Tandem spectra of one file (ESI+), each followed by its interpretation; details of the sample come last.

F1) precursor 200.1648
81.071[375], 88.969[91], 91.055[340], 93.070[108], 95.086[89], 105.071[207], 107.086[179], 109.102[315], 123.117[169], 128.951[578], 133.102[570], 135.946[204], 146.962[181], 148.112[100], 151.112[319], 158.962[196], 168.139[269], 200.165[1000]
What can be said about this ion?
Ion formula C11H22NO2+; adduct and structure open. It comes off at 250 s.
Peak formulas, by exact mass: m/z 81.071 C6H9+ | m/z 91.055 C7H7+ | m/z 93.070 C7H9+ | m/z 95.086 C7H11+ | m/z 105.071 C8H9+ (C3H13NO2 lost) | m/z 107.086 C8H11+ (C3H11NO2 lost) | m/z 109.102 C8H13+ (C3H9NO2 lost) | m/z 123.117 C9H15+ (C2H7NO2 lost) | m/z 133.102 C10H13+ (CH9NO2 lost) | m/z 148.112 C10H14N+ (CH8O2 lost) | m/z 151.112 C10H15O+ (CH7NO lost) | m/z 168.139 C10H18NO+ (CH4O lost) | m/z 200.165 precursor

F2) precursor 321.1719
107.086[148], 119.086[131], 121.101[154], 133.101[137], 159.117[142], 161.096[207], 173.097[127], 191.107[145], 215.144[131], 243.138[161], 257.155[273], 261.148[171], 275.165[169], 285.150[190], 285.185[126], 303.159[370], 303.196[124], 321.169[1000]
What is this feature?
Fragments with one fitting formula: 159.117 C12H15+, 133.101 C10H13+, 121.101 C9H13+, 119.086 C9H11+, 107.086 C8H11+. It comes off at 262 s.

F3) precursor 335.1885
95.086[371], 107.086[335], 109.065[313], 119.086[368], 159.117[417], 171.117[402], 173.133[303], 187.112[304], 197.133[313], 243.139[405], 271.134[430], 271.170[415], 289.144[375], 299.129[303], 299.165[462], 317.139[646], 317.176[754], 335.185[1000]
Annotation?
Probably not a sample metabolite as such: calcium adduct ion, CaC18H31O3+. It comes off at 250 s.

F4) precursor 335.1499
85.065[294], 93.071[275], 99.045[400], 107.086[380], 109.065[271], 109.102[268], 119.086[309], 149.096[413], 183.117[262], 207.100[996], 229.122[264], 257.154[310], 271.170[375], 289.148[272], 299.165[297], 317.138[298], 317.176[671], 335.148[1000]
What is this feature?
Fragments with one fitting formula: 119.086 C9H11+, 109.102 C8H13+, 109.065 C7H9O+, 107.086 C8H11+, 99.045 C5H7O2+, 93.071 C7H9+, 85.065 C5H9O+. It comes off at 254 s.

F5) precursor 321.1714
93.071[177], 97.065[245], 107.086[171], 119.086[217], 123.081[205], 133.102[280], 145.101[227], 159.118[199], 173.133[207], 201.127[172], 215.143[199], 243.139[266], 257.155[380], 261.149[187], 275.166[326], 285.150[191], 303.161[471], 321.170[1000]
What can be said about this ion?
Likely formula C18H24O5 ([M+H]+, ion C18H25O5+). It comes off at 255 s.
Peak formulas, by exact mass: m/z 93.071 C7H9+ | m/z 97.065 C6H9O+ | m/z 107.086 C8H11+ | m/z 119.086 C9H11+ | m/z 123.081 C8H11O+ | m/z 133.102 C10H13+ | m/z 145.101 C11H13+ | m/z 159.118 C12H15+ | m/z 173.133 C13H17+ | m/z 201.127 C14H17O+ | m/z 243.139 C16H19O2+ (C2H6O3 lost) | m/z 257.155 C17H21O2+ (CH2O2 + H2O lost) | m/z 261.149 C16H21O3+ (C2H4O2 lost) | m/z 275.166 C17H23O3+ (CH2O2 lost) | m/z 285.150 C18H21O3+ (2 H2O lost) | m/z 303.161 C18H23O4+ (H2O lost) | m/z 321.170 precursor

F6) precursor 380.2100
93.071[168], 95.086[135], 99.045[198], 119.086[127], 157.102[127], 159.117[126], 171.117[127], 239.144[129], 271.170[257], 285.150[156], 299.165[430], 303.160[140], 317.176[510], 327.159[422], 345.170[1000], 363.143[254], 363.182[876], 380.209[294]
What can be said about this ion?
Fragments with one fitting formula: 171.117 C13H15+, 159.117 C12H15+, 157.102 C12H13+, 119.086 C9H11+, 99.045 C5H7O2+, 95.086 C7H11+, 93.071 C7H9+. It comes off at 258 s.

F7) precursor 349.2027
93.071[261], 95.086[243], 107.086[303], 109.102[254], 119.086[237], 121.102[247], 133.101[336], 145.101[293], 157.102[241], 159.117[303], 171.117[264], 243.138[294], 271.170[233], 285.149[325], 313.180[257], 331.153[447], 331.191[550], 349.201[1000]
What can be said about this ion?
Likely formula C20H28O5 ([M+H]+, ion C20H29O5+). It comes off at 263 s.
Peak formulas, by exact mass: m/z 93.071 C7H9+ | m/z 95.086 C7H11+ | m/z 107.086 C8H11+ | m/z 109.102 C8H13+ | m/z 119.086 C9H11+ | m/z 121.102 C9H13+ | m/z 133.101 C10H13+ | m/z 145.101 C11H13+ | m/z 157.102 C12H13+ | m/z 159.117 C12H15+ | m/z 171.117 C13H15+ | m/z 243.138 C16H19O2+ | m/z 271.170 C18H23O2+ (C2H6O3 lost) | m/z 285.149 C18H21O3+ (C2H8O2 lost) | m/z 313.180 C20H25O3+ (2 H2O lost) | m/z 331.191 C20H27O4+ (H2O lost) | m/z 349.201 precursor

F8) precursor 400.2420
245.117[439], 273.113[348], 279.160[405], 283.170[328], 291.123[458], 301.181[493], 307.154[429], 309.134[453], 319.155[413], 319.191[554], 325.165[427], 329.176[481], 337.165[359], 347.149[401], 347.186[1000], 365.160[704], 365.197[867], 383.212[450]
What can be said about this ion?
No confident match or formula. It comes off at 242 s.

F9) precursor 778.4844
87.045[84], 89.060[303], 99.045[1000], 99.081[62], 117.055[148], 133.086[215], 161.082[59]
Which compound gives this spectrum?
Ion formula probably C35H72NO17+. A better scan would help confirm this. It comes off at 252 s.
Peak formulas, by exact mass: m/z 87.045 C4H7O2+ | m/z 89.060 C4H9O2+ | m/z 99.045 C5H7O2+ | m/z 99.081 C6H11O+ | m/z 117.055 C5H9O3+ | m/z 133.086 C6H13O3+ | m/z 161.082 C7H13O4+

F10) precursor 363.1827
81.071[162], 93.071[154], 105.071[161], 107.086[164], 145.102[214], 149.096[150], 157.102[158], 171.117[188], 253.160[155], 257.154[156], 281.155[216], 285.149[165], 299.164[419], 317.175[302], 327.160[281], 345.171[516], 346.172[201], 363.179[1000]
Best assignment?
Fragments with one fitting formula: 171.117 C13H15+, 157.102 C12H13+, 145.102 C11H13+, 107.086 C8H11+, 105.071 C8H9+, 93.071 C7H9+, 81.071 C6H9+. It comes off at 256 s.

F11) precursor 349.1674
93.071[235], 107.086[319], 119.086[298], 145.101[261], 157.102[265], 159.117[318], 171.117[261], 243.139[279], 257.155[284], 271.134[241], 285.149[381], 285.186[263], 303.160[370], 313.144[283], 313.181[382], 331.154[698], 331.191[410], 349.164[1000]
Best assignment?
Fragments with one fitting formula: 171.117 C13H15+, 159.117 C12H15+, 157.102 C12H13+, 145.101 C11H13+, 119.086 C9H11+, 107.086 C8H11+, 93.071 C7H9+. It comes off at 249 s.

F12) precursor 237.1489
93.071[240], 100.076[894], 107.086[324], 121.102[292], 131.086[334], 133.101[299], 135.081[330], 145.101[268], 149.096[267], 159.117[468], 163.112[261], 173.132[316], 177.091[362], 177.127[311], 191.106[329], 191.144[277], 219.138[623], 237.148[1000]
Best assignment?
Likely formula C14H20O3 ([M+H]+, ion C14H21O3+). It comes off at 258 s.
Structure candidates for C14H20O3 [M+H]+, most likely first: 0.10 CC(=O)C=C(C)C12OOC(C=C1C)CC2(C)C | 0.90 other
Peak formulas, by exact mass: m/z 93.071 C7H9+ | m/z 107.086 C8H11+ | m/z 121.102 C9H13+ | m/z 131.086 C10H11+ | m/z 133.101 C10H13+ | m/z 135.081 C9H11O+ | m/z 145.101 C11H13+ (C3H8O3 lost) | m/z 149.096 C10H13O+ (C4H8O2 lost) | m/z 159.117 C12H15+ (C2H6O3 lost) | m/z 163.112 C11H15O+ (C3H6O2 lost) | m/z 173.132 C13H17+ (CH2O2 + H2O lost) | m/z 177.091 C11H13O2+ (C3H8O lost) | m/z 177.127 C12H17O+ (C2H4O2 lost) | m/z 191.144 C13H19O+ (CH2O2 lost) | m/z 219.138 C14H19O2+ (H2O lost) | m/z 237.148 precursor

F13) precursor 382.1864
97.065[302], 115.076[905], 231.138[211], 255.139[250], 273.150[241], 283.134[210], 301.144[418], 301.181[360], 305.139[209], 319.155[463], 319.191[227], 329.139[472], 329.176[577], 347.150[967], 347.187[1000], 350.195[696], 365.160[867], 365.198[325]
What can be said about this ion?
Likely formula C19H24O7 ([M+NH4]+, ion C19H28NO7+). It comes off at 245 s.
Peak formulas, by exact mass: m/z 97.065 C6H9O+ | m/z 115.076 C6H11O2+ | m/z 231.138 C15H19O2+ | m/z 255.139 C17H19O2+ | m/z 273.150 C17H21O3+ | m/z 283.134 C18H19O3+ (CH9NO4 lost) | m/z 301.144 C18H21O4+ (CH7NO3 lost) | m/z 305.139 C17H21O5+ (C2H7NO2 lost) | m/z 319.155 C18H23O5+ (CH5NO2 lost) | m/z 329.139 C19H21O5+ (2 H2O + NH3 lost) | m/z 347.150 C19H23O6+ (H2O + NH3 lost) | m/z 365.160 C19H25O7+ (NH3 lost)

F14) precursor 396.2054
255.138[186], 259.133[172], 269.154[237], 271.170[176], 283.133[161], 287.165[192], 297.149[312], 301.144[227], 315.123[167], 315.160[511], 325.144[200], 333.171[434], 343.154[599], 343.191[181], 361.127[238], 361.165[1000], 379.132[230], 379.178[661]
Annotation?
No confident match or formula. It comes off at 241 s.

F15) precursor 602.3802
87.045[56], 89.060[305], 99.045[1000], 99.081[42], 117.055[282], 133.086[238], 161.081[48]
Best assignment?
Fragments with one fitting formula: 117.055 C5H9O3+, 99.045 C5H7O2+, 89.060 C4H9O2+, 87.045 C4H7O2+. Commonly read as 89.060 (polyethylene glycol unit), though other structures fit. Tentative formulas, best first: C33H52N3O7+ (97% of fragment height). It comes off at 248 s.

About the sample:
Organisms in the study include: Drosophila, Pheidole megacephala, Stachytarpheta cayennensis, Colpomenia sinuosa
Acquired on: Q Exactive
Material: seawater dissolved organic matter
Method: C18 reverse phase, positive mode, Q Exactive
Extract: methanol (100%)
Latitude and longitude as deposited: 21.64 N, 158.07 W
Dataset: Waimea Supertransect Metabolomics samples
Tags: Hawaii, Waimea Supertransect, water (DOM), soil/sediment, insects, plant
